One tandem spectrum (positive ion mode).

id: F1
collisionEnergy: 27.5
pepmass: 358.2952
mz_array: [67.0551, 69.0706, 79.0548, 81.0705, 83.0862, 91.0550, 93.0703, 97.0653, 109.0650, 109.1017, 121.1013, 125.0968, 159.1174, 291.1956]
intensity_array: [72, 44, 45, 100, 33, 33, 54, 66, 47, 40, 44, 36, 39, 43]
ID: Best ion formula, uncertain: C20H40NO4+.

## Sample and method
Organism listed for the study: Canna indica
Mass spectrometer: Q Exactive
Study: Reference metabolome of Canna indica, several tissues, redundant spectra removed
